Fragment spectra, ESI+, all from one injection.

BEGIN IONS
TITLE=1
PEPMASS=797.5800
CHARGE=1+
86.0965 38
137.1073 146 C8H13N2+
155.1181 41 C8H15N2O+
184.0733 262 C5H15NO4P+
185.0766 38
235.0844 999 C8H16N2O4P+
797.5757 48 C44H82N2O8P+ precursor
END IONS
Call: Likely the lipid PC 36:5 (C44H78NO8P, [M+NH4]+). This ion alone may not settle the call. Estimated probability 0.76. Retention time: 19.3 min.

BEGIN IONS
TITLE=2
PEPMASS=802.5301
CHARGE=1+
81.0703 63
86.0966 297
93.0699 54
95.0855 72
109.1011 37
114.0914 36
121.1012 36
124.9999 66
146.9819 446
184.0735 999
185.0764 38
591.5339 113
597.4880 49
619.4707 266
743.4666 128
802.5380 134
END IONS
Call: Low-mass fragments fit 95.0855 C7H11+, 93.0699 C7H9+, 86.0966 C5H12N+, 81.0703 C6H9+. Formula: undetermined. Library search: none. Retention time: 19.2 min.

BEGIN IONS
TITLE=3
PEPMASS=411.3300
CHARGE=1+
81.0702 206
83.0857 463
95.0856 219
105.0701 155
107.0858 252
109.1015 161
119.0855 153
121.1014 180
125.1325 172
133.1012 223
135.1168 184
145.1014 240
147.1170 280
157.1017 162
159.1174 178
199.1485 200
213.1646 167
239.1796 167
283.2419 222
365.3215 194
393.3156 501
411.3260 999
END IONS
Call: Low-mass fragments fit 159.1174 C12H15+, 157.1017 C12H13+, 147.1170 C11H15+, 145.1014 C11H13+, 135.1168 C10H15+, 133.1012 C10H13+, 125.1325 C9H17+, 121.1014 C9H13+, 119.0855 C9H11+, 109.1015 C8H13+, 107.0858 C8H11+, 105.0701 C8H9+, 95.0856 C7H11+, 83.0857 C6H11+, 81.0702 C6H9+. Formula: undetermined. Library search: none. Retention time: 19.0 min.

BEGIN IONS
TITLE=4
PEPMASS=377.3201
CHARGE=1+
81.0702 70 C6H9+
83.0857 145 C6H11+
95.0857 134 C7H11+
109.1014 124 C8H13+
111.1168 30
156.1385 223
157.1014 281 C12H13+
171.1169 52 C13H15+
183.1168 93 C14H15+
185.1330 30
195.1172 78 C15H15+
197.1328 62 C15H17+
210.1410 75
211.1485 53 C16H19+
223.1485 107 C17H19+
225.1641 999 C17H21+
251.1800 127 C19H23+
253.1958 64 C19H25+
279.2102 97 C21H27+
293.2271 50 C22H29+
305.2486 50
377.3210 669 C28H41+ precursor
END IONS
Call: Likely formula C28H44O2 ([M+H-2H2O]+, ion C28H41+). Likely class: Steroids and steroid derivatives. Estimated probability 0.71. Retention time: 19.0 min.

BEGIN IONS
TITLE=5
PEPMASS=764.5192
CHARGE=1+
79.0544 32
81.0702 136 C6H9+
83.0857 65 C6H11+
95.0855 134 C7H11+
109.1012 70 C8H13+
120.9662 999
123.1173 32
135.1167 31
145.9975 32
164.0085 981 C2H8NNaO4P+
601.5217 210 C39H69O4+
623.5004 513 C39H68NaO4+
721.4775 267 C39H71NaO8P+
764.5192 262 C41H76NNaO8P+ precursor
END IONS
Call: Ion formula C41H76NNaO8P+; adduct and structure open. Likely class: Glycerophospholipids. Estimated probability 0.97. Retention time: 19.2 min.

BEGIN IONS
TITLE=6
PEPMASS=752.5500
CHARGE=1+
81.0701 128 C6H9+
83.0858 93 C6H11+
85.1013 53 C6H13+
93.0701 30
95.0856 172 C7H11+
97.1014 61 C7H13+
109.1012 97 C8H13+
121.1013 42 C9H13+
123.1169 40
135.1167 43 C10H15+
149.1328 32
239.2374 32
313.2731 38
325.2741 48 C20H37O3+
563.5039 999 C36H67O4+
END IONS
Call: Best ion formula, uncertain: C37H79NNaO12+. This ion alone may not settle the call. Estimated probability 0.86. Retention time: 19.0 min.

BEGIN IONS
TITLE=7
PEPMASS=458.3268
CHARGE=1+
81.0702 44 C6H9+
83.0857 77 C6H11+
93.0700 51 C7H9+
95.0856 49 C7H11+
107.0856 61 C8H11+
109.0649 120 C7H9O+
121.1013 47 C9H13+
125.1326 52 C9H17+
145.1014 34
147.1170 36
149.1327 232 C11H17+
163.1482 36
173.0960 38
191.1068 120 C12H15O2+
219.2109 65 C16H27+
231.1380 39
245.1537 52 C16H21O2+
315.2320 999 C21H31O2+
333.2428 34
END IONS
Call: Tentatively Jiangxienone, CC(C)C(C)C=CC(C)C1CCC2C(=CC(=O)OC3(C)CCC=CC3=O)C(=O)CCC21C (C28H40O4, [M+NH4]+). Likely class: Prenol lipids. Estimated probability 0.57. Retention time: 19.3 min.
Candidates for C28H40O4 [M+NH4]+, with the chance of each: Jiangxienone, CC(C)C(C)C=CC(C)C1CCC2C(=CC(=O)OC3(C)CCC=CC3=O)C(=O)CCC21C 0.57; none of these 0.43

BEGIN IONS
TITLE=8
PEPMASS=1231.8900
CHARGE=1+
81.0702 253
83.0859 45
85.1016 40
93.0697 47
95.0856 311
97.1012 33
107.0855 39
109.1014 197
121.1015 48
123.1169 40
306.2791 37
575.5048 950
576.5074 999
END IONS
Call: Low-mass fragments fit 109.1014 C8H13+, 95.0856 C7H11+, 81.0702 C6H9+. Formula: undetermined. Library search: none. Retention time: 18.9 min.

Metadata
Species: Fusarium culmorum
MS platform: Q-Exactive
Preparation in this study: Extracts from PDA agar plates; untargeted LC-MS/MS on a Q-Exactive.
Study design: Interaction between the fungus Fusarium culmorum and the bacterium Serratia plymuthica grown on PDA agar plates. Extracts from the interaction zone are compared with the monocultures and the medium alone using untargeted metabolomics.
Medium: PDA agar
Treatment: monoculture
Project: Fusarium - Serratia Interaction
